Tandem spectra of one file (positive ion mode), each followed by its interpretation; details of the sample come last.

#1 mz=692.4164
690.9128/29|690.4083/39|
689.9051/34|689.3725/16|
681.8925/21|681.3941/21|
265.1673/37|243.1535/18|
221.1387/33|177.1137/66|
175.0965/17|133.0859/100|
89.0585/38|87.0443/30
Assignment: Low-mass fragments fit 133.0859 C6H13O3+, 87.0443 C4H7O2+. Commonly read as 133.0859 (polyethylene glycol unit), though other structures fit. Elutes at 216 s.

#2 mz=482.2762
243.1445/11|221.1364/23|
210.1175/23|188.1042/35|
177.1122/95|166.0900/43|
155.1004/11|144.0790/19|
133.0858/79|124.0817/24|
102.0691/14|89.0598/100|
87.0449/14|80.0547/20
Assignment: Low-mass fragments fit 133.0858 C6H13O3+, 89.0598 C4H9O2+. Commonly read as 133.0858 (polyethylene glycol unit), 89.0598 (polyethylene glycol unit), though other structures fit. Elutes at 217 s.

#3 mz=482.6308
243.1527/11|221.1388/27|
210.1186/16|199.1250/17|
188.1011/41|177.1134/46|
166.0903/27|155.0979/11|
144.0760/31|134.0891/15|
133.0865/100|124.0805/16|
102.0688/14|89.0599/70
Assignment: Low-mass fragments fit 144.0760 C5H10N3O2+, 89.0599 C4H9O2+. Commonly read as 89.0599 (polyethylene glycol unit), though other structures fit. Elutes at 217 s.

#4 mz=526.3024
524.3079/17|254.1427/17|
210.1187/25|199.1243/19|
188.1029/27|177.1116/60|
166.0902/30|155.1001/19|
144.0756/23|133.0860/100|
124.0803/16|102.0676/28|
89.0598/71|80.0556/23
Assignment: Low-mass fragments fit 133.0860 C6H13O3+, 89.0598 C4H9O2+. Commonly read as 133.0860 (polyethylene glycol unit), 89.0598 (polyethylene glycol unit), though other structures fit. Elutes at 221 s.

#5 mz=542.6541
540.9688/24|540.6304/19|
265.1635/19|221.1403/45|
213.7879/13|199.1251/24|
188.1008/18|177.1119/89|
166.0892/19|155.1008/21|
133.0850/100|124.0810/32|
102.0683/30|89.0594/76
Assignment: Low-mass fragments fit 89.0594 C4H9O2+. Commonly read as 89.0594 (polyethylene glycol unit), though other structures fit. Elutes at 223 s.

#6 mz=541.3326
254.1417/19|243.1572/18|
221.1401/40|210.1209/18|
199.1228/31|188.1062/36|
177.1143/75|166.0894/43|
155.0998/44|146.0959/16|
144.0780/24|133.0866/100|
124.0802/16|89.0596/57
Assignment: Ion formula probably C27H50NaO9+. The call may need more than this one scan. Elutes at 223 s.

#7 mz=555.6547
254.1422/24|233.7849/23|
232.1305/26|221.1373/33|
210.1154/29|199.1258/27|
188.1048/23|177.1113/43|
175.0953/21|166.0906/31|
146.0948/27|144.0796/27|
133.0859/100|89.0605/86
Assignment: Low-mass fragments fit 133.0859 C6H13O3+. Commonly read as 133.0859 (polyethylene glycol unit), though other structures fit. Elutes at 224 s.

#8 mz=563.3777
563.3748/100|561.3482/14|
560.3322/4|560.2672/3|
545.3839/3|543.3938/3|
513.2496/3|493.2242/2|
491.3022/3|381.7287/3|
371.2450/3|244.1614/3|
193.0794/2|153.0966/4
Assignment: The ion is C27H56NaO10+. This ion alone may not settle the call. Elutes at 269 s.

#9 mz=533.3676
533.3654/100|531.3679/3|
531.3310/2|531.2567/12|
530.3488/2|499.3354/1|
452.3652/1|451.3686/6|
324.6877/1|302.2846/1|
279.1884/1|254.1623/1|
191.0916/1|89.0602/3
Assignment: Ion formula probably C26H54NaO9+. This ion alone may not settle the call. Elutes at 345 s.

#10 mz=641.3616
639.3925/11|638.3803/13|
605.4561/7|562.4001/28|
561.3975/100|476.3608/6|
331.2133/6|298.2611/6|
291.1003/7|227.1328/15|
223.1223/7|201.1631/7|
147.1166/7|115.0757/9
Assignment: Low-mass fragments fit 147.1166 C11H15+, 115.0757 C6H11O2+. Elutes at 346 s.

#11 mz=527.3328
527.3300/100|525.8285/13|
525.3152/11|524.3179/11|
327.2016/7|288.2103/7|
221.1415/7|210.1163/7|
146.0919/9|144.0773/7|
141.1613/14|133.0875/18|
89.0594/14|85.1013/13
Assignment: Low-mass fragments fit 146.0919 C5H12N3O2+, 89.0594 C4H9O2+, 85.1013 C6H13+. Commonly read as 89.0594 (polyethylene glycol unit), though other structures fit. Elutes at 358 s.

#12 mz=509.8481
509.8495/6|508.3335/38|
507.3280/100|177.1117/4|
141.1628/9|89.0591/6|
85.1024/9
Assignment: Low-mass fragments fit 141.1628 C10H21+, 89.0591 C4H9O2+. Elutes at 375 s.

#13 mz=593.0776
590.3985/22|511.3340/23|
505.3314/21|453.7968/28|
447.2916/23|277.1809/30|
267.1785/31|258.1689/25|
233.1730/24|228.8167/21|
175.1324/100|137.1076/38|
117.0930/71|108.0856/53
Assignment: Low-mass fragments fit 137.1076 C8H13N2+. Elutes at 512 s.

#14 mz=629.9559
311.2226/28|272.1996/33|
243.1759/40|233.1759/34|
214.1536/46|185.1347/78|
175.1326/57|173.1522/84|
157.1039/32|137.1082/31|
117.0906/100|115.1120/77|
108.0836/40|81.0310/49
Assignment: Low-mass fragments fit 117.0906 C6H13O2+, 115.1120 C7H15O+. Elutes at 514 s.

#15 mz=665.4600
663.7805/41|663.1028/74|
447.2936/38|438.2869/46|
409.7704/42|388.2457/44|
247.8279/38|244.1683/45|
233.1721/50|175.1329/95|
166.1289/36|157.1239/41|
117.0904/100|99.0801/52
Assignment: Low-mass fragments fit 99.0801 C6H11O+. Elutes at 539 s.

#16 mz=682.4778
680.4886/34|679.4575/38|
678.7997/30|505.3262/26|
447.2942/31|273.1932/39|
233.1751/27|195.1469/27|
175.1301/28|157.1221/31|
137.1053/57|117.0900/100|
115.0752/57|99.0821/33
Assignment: Low-mass fragments fit 157.1221 C9H17O2+, 115.0752 C6H11O2+. Elutes at 560 s.

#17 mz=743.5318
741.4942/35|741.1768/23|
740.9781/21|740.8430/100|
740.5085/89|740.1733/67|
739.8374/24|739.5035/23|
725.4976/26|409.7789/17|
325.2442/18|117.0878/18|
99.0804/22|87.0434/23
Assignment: Low-mass fragments fit 99.0804 C6H11O+, 87.0434 C4H7O2+. Elutes at 627 s.
